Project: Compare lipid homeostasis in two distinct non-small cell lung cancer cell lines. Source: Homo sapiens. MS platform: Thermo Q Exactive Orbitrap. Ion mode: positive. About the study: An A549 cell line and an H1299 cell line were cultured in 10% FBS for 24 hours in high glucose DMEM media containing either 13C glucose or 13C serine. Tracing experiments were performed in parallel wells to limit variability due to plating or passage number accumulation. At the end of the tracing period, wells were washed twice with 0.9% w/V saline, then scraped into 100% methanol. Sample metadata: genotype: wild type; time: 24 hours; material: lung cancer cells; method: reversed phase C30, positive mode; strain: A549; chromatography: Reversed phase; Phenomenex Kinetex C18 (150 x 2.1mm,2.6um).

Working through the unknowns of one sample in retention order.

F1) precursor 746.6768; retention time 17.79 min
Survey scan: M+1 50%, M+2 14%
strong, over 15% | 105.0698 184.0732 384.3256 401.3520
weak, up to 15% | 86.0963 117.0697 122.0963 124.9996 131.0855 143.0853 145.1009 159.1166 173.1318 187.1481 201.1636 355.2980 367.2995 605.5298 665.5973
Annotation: Low-mass fragments fit 145.1009 C11H13+, 131.0855 C10H11+, 117.0697 C9H9+, 105.0698 C8H9+, 86.0963 C5H12N+. Ranked ion formulas (unconfirmed): C44H93NO5P+, score 0.16. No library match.

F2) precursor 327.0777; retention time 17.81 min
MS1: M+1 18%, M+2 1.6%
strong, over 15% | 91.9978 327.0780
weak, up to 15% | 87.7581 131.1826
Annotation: Tentative composition C18H16O4P+. Possibly formed in the source.

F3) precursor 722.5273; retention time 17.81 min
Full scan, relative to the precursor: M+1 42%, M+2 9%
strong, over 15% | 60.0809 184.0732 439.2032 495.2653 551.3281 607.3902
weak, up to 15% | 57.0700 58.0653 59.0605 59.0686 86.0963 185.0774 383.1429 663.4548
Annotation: Low-mass fragments fit 60.0809 C3H10N+, 59.0605 C2H7N2+, 58.0653 C3H8N+. Formula: undetermined. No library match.

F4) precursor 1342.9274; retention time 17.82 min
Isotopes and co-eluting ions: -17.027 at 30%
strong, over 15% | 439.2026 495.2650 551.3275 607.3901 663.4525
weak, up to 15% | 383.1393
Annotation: Composition C84H130NO8P2+; not identified further. Another ion of the same compound would help confirm this. Some main peaks are unassigned, so the spectrum may be mixed.

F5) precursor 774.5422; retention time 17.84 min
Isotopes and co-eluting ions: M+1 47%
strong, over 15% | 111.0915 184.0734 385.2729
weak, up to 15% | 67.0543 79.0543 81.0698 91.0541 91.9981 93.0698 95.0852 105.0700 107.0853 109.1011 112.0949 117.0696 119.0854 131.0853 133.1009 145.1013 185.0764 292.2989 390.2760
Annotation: Composition C45H77NO7P+; not identified further. Some main peaks are unassigned, so the spectrum may be mixed.

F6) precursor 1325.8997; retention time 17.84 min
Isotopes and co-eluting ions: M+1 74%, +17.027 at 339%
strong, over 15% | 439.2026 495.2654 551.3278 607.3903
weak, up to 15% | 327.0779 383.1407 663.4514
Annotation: Likely Tris(2,4-di-tert-butylphenyl)phosphate, CC(C)(C)c1ccc(OP(=O)(Oc2ccc(C(C)(C)C)cc2C(C)(C)C)Oc2ccc(C(C)(C)C)cc2C(C)(C)C)c(C(C)(C)C)c1 (C42H63O4P, [2M+H]+). Likely class: Organic phosphoric acids and derivatives. Another ion of the same compound would help confirm this.

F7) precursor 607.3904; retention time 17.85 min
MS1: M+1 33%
strong, over 15% | 383.1403 [C22H24O4P+] 439.2028 [C26H32O4P+ (loss of C12H24)] 495.2657 [C30H40O4P+ (loss of C8H16)] 551.3287 [C34H48O4P+ (loss of C4H8)]
weak, up to 15% | 57.0700 [C4H9+] 327.0787
Annotation: C38H56O4P+; most likely C38H55O4P as [M+H]+. No structure assigned. Likely class: Organic phosphoric acids and derivatives.
Structure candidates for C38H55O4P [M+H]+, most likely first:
- CC(C)(C)c1ccc(OP(=O)(Oc2ccc(C(C)(C)C)cc2C(C)(C)C)Oc2ccc(C(C)(C)C)cc2C(C)(C)C)cc1 (in silico) 0.16
- (2-tert-butylphenyl) bis(2,4-ditert-butylphenyl) phosphate, CC(C)(C)c1ccc(OP(=O)(Oc2ccccc2C(C)(C)C)Oc2ccc(C(C)(C)C)cc2C(C)(C)C)c(C(C)(C)C)c1 0.04
- none of these 0.80

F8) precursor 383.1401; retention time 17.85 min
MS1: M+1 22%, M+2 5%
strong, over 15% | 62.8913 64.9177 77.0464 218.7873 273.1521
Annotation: Tentative composition C22H24O4P+. A better scan would help confirm this. Some main peaks are unassigned, so the spectrum may be mixed.

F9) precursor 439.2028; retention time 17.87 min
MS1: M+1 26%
strong, over 15% | 57.0703 [C4H9+] 179.0939 186.9243 221.1945 354.8642 383.1392 [C22H24O4P+ (loss of C4H8)] 439.2005 [C26H32O4P+ (precursor)]
Annotation: Tentative composition C26H32O4P+.
Structure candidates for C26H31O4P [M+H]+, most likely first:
- bis(4-tert-butylphenyl) phenyl phosphate, CC(C)(C)c1ccc(OP(=O)(Oc2ccccc2)Oc2ccc(C(C)(C)C)cc2)cc1 0.30
- Cc1cccc(C)c1-c1c(OP(=O)(O)O)ccc(C(C)(C)C)c1-c1c(C)cccc1C 0.04
- bis(2-tert-butylphenyl) phenyl phosphate, CC(C)(C)c1ccccc1OP(=O)(Oc1ccccc1)Oc1ccccc1C(C)(C)C 0.04
- none of these 0.62

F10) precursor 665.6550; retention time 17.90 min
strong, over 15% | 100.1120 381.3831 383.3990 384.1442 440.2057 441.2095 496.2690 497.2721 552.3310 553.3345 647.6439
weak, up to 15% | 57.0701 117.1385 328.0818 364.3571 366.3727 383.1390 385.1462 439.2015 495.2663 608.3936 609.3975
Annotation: C42H85N2O3+; most likely C42H84N2O3 as [M+H]+. No structure assigned. Some main peaks are unassigned, so the spectrum may be mixed. The spectrum may be mixed.

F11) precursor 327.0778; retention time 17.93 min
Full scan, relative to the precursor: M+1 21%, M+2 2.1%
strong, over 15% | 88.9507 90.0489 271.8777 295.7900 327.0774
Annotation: Tentative composition C18H16O4P+. Possibly formed in the source.

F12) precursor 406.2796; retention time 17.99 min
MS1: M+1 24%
strong, over 15% | 129.0180 [C5H5O4+] 185.0806 [C9H13O4+]
weak, up to 15% | 65.0684 65.8877 66.0859 76.8968 104.9230 110.8959 172.8932 242.8717 369.8411
Annotation: C20H40NO7+; most likely C20H36O7 as [M+NH4]+. No structure assigned. Likely class: Carboxylic acids and derivatives. A better scan would help confirm this.
Structure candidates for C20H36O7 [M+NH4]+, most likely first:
- CCCCCCOC(=O)C(O)(CC(=O)OCCCC)CC(=O)OCCCC 0.25
- CCCCCCOC(=O)CC(O)(CC(=O)OCCCC)C(=O)OCCCC (in silico) 0.13
- tributyl 2-ethoxypropane-1,2,3-tricarboxylate, CCCCOC(=O)CC(CC(=O)OCCCC)(OCC)C(=O)OCCCC 0.03
- none of these 0.59

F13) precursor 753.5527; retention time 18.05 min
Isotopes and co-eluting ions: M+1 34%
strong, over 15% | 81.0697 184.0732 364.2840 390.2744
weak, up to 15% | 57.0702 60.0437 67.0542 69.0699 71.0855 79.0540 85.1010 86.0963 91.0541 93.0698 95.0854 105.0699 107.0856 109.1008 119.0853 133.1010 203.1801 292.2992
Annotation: Low-mass fragments fit 133.1010 C10H13+, 119.0853 C9H11+, 109.1008 C8H13+, 107.0856 C8H11+, 105.0699 C8H9+, 95.0854 C7H11+, 93.0698 C7H9+, 91.0541 C7H7+, 86.0963 C5H12N+, 85.1010 C6H13+, 81.0697 C6H9+, 79.0540 C6H7+, 71.0855 C5H11+, 69.0699 C5H9+, 67.0542 C5H7+, 60.0437 C2H6NO+, 57.0702 C4H9+. Ranked ion formulas (unconfirmed): C42H78N2O7P+, score 0.40. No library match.

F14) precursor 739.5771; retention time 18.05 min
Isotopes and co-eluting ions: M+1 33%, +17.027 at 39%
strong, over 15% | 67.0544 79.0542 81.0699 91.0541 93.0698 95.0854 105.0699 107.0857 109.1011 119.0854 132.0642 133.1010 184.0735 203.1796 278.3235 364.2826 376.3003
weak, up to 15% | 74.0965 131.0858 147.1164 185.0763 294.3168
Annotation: Low-mass fragments fit 147.1164 C11H15+, 133.1010 C10H13+, 131.0858 C10H11+, 119.0854 C9H11+, 109.1011 C8H13+, 107.0857 C8H11+, 105.0699 C8H9+, 95.0854 C7H11+, 93.0698 C7H9+, 91.0541 C7H7+, 81.0699 C6H9+, 79.0542 C6H7+, 74.0965 C4H12N+, 67.0544 C5H7+. Often a marker: 91.0541 (benzyl or tropylium); isomers are possible. Formula: undetermined. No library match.

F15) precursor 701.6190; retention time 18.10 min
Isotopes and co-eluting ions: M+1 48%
strong, over 15% | 105.0698 [C8H9+] 131.0854 [C10H11+] 384.3256 [C26H42NO+] 401.3521 [C26H45N2O+]
weak, up to 15% | 117.0696 [C9H9+] 122.0962 145.1009 [C11H13+] 159.1170 173.1325 187.1479 201.1639 355.2982 [C25H39O+] 367.2994 [C26H39O+] 665.5975 [C44H77N2O2+ (loss of 2 H2O)]
Annotation: Tentatively CCCCCCC(O)CCCCCCCCCCC(=O)NCc1cccc(CNC(=O)CCCCCCCCCCC(O)CCCCCC)c1 or a related isomer (C44H80N2O4, [M+H]+). Likely class: Fatty Acyls.
Structure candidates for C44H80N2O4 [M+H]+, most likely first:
- CCCCCCC(O)CCCCCCCCCCC(=O)NCc1cccc(CNC(=O)CCCCCCCCCCC(O)CCCCCC)c1 0.54
- none of these 0.46

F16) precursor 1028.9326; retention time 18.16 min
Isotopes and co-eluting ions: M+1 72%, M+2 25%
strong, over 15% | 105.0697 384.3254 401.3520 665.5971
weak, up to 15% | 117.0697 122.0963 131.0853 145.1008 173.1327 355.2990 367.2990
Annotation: Low-mass fragments fit 131.0853 C10H11+, 117.0697 C9H9+, 105.0697 C8H9+. Formula: undetermined. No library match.

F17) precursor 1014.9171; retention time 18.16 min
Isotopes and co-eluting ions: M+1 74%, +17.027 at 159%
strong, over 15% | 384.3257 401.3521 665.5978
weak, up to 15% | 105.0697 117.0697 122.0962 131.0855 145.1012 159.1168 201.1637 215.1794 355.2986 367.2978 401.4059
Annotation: Low-mass fragments fit 145.1012 C11H13+, 131.0855 C10H11+, 117.0697 C9H9+, 105.0697 C8H9+. Formula: undetermined. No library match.

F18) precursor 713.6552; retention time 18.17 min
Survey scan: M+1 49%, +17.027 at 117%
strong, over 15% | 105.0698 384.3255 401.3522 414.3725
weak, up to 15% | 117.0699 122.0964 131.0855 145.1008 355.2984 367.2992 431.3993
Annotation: Ranked ion formulas (unconfirmed): C46H85N2O3+, score 0.90. Top candidate: [M+H]+ of C46H84N2O3. Assuming C46H85N2O3+: assigned ions: 431.3993 C28H51N2O+, 414.3725 C28H48NO+, 401.3522 C26H45N2O+, 384.3255 C26H42NO+, 355.2984 C25H39O+, 145.1008 C11H13+, 131.0855 C10H11+, 122.0964 C8H12N+, 117.0699 C9H9+, 105.0698 C8H9+. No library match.

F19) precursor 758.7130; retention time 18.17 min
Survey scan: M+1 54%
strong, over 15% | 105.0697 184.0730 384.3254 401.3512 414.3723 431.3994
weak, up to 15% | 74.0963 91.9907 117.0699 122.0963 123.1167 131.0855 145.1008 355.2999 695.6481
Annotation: Low-mass fragments fit 145.1008 C11H13+, 131.0855 C10H11+, 117.0699 C9H9+, 105.0697 C8H9+. Ranked ion formulas (unconfirmed): C48H92N3O3+, score 0.15; C46H97NO4P+, score 0.09. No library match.

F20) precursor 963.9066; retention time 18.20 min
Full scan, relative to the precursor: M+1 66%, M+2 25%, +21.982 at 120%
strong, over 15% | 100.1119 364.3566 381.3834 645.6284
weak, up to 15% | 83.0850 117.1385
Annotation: Low-mass fragments fit 117.1385 C6H17N2+, 100.1119 C6H14N+. Formula: undetermined. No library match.

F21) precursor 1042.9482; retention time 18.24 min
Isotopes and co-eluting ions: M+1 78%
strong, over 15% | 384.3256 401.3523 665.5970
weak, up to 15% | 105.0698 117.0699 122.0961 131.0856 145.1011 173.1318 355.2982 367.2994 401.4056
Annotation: Low-mass fragments fit 131.0856 C10H11+, 117.0699 C9H9+, 105.0698 C8H9+. Formula: undetermined. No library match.

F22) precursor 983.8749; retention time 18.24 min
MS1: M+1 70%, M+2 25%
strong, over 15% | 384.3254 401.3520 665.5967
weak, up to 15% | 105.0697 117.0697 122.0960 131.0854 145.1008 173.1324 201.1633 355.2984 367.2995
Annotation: Low-mass fragments fit 145.1008 C11H13+, 131.0854 C10H11+, 117.0697 C9H9+, 105.0697 C8H9+. Formula: undetermined. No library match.
